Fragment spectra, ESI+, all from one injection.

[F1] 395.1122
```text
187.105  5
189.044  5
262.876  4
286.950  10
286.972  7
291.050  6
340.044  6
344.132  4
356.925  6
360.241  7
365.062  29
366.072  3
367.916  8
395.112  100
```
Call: Composition C20H20NaO7+; not identified further. This scan alone may not settle the call. tR 342 s.

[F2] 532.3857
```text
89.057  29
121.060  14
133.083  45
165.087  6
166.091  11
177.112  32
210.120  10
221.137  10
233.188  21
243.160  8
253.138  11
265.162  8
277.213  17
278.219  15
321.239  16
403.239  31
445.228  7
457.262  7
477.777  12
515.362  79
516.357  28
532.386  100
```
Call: Composition C28H54NO8+; not identified further. This scan alone may not settle the call. tR 450 s.

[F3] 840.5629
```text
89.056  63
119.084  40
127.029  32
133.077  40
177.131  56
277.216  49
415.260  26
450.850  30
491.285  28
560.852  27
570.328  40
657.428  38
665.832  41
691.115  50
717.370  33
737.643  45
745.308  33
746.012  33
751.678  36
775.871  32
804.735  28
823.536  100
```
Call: Mass differences fit NH3 to 823.536. Composition C42H82NO15+; not identified further. This scan alone may not settle the call. tR 447 s.

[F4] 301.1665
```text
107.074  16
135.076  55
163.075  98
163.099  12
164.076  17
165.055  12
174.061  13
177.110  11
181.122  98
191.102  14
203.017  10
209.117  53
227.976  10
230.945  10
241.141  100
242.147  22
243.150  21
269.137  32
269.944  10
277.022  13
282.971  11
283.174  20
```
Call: C15H25O6+; most likely C15H24O6 as [M+H]+. No structure assigned. This scan alone may not settle the call. Estimated probability 0.85. tR 350 s.

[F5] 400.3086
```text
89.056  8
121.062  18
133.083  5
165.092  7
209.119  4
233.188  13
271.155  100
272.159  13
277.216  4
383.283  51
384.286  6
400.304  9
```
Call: Mass differences fit NH3 to 383.283. [M+NH4]+ of C22H38O5; best candidate, uncertain: Triton X-45(n=4), CC(C)(C)CC(C)(C)c1ccc(OCCOCCOCCOCCO)cc1. Class: Benzene and substituted derivatives. This scan alone may not settle the call. Estimated probability 0.65. tR 451 s.
Possible structures for C22H38O5 [M+NH4]+ (probability): Triton X-45(n=4), CC(C)(C)CC(C)(C)c1ccc(OCCOCCOCCOCCO)cc1, p=65%; something else, p=35%

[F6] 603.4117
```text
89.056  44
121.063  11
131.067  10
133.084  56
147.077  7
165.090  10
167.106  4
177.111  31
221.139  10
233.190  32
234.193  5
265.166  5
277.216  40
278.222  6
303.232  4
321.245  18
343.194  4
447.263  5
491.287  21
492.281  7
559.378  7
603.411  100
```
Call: C32H59O10+; most likely C32H58O10 as [M+H]+. No structure assigned. This scan alone may not settle the call. Estimated probability 0.89. tR 455 s.
Possible structures for C32H58O10 [M+H]+ (probability): Igepal CA, CC(C)(C)CC(C)(C)c1ccc(OCCOCCOCCOCCOCCOCCOCCOCCOCCO)cc1, p=21%; something else, p=79%

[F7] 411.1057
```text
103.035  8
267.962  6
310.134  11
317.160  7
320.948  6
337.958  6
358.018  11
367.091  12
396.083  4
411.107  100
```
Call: Tentative composition C20H20NaO8+. This scan alone may not settle the call. tR 362 s.

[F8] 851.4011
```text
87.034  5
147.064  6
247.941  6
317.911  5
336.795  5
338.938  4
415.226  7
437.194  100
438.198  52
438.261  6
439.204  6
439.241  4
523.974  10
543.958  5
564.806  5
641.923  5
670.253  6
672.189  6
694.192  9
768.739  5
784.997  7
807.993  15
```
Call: Tentative composition C48H60NaO12+. This scan alone may not settle the call. Estimated probability 0.77. tR 369 s.

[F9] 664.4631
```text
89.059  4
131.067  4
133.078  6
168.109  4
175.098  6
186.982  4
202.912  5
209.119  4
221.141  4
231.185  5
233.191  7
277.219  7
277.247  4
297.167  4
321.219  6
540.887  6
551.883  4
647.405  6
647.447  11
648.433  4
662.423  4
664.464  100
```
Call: Composition C34H66NO11+; not identified further. This scan alone may not settle the call. tR 438 s.

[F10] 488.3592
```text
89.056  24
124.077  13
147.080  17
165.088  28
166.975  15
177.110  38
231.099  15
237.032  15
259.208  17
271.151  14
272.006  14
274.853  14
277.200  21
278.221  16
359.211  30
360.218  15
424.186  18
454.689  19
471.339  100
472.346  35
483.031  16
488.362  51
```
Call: Tentative composition C26H50NO7+. This scan alone may not settle the call. Much of the strong signal is not assigned to this ion. tR 444 s.

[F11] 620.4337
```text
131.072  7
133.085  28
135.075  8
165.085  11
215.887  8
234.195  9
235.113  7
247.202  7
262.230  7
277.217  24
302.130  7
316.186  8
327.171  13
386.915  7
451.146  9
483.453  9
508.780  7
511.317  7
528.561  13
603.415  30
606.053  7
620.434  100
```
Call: Tentative composition C32H62NO10+. This scan alone may not settle the call. tR 430 s.

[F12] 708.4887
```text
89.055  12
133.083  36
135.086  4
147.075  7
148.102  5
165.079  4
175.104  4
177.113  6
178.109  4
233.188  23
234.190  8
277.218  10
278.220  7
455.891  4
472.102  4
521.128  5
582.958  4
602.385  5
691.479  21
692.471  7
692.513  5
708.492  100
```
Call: Composition C36H70NO12+; not identified further. This scan alone may not settle the call. tR 449 s.

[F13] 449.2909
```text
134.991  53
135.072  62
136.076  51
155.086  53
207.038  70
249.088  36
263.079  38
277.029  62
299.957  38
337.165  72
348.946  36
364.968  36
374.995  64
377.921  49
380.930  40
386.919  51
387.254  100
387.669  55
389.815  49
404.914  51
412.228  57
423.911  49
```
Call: Tentative composition C24H42NaO6+. Another ion of the same compound would help confirm this. tR 437 s.

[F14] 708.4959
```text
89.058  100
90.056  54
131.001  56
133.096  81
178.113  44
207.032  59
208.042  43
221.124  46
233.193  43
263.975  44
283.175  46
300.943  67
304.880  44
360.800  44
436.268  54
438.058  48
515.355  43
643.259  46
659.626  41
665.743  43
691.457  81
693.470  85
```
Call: Composition C36H70NO12+; not identified further. This scan alone may not settle the call. tR 409 s.

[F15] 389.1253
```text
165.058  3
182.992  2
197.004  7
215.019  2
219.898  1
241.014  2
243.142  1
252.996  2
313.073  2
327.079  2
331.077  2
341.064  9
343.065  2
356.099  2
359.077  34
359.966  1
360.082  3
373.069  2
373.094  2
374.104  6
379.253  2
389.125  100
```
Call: Assigned ions: 359.077 C18H15O8+, 341.064 C18H13O7+, 331.077 C17H15O7+, 215.019 C8H7O7+. C20H21O8+; most likely C20H20O8 as [M+H]+. No structure assigned. Class: Flavonoids. Estimated probability 0.80. tR 362 s.
Possible structures for C20H20O8 [M+H]+ (probability): UNII-8YB4C23QVN, COc1ccc(-c2cc(=O)c3c(OC)c(OC)c(O)c(OC)c3o2)cc1OC, p=14%; 5-Demethylnobiletin, COc1ccc(-c2cc(=O)c3c(O)c(OC)c(OC)c(OC)c3o2)cc1OC, p=5%; something else, p=81%

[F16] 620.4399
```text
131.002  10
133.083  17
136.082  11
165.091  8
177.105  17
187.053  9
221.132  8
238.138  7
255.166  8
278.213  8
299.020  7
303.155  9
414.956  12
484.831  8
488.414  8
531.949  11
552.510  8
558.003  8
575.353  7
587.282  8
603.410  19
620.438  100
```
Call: Mass differences fit NH3 to 603.410. Composition C32H62NO10+; not identified further. This scan alone may not settle the call. tR 398 s.

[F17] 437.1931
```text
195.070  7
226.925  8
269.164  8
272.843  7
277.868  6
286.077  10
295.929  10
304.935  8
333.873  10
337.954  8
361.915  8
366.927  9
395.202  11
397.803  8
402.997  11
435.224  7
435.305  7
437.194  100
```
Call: Tentative composition C24H30NaO6+. This scan alone may not settle the call. tR 371 s.

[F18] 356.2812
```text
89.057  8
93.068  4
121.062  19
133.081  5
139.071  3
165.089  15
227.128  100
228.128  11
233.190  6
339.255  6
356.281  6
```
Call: [M+NH4]+ of C20H34O4; best candidate, uncertain: CC(C)(C)CC(C)(C)c1ccc(OCCOCCOCCO)cc1. This scan alone may not settle the call. Estimated probability 0.58. tR 450 s.
Possible structures for C20H34O4 [M+NH4]+ (probability): CC(C)(C)CC(C)(C)c1ccc(OCCOCCOCCO)cc1, p=58%; CCCCCC(C)(C)c1ccc(OCCOCCOCCO)cc1, p=3%; something else, p=39%

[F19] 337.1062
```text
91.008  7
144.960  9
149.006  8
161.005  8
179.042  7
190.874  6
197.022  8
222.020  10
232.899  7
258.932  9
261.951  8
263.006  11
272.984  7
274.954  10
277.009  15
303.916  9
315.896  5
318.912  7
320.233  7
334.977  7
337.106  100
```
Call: Tentative composition C18H18NaO5+. Another ion of the same compound would help confirm this. tR 385 s.

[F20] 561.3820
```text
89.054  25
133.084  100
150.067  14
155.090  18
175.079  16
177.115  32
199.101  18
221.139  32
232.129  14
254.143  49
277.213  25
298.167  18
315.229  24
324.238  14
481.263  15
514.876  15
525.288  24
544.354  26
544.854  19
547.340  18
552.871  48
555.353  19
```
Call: Mass differences fit NH3 to 544.354. tR 414 s.

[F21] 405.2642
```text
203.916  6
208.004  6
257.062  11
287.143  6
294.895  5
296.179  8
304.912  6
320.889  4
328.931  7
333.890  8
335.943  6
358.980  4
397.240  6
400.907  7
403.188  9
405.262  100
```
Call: Tentative composition C22H38NaO5+. Another ion of the same compound would help confirm this. tR 442 s.

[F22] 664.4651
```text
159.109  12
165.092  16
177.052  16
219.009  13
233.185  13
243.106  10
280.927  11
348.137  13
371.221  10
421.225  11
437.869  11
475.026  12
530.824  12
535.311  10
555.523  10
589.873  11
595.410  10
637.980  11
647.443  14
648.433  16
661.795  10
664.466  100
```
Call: Composition C34H66NO11+; not identified further. This scan alone may not settle the call. tR 408 s.

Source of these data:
Source: Citrus sinensis
Acquired on: maXis 4G
Study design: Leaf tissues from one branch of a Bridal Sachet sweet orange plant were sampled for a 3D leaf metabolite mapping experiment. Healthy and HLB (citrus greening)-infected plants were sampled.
Extract: ethanol (100%)
Material: leaf
Title: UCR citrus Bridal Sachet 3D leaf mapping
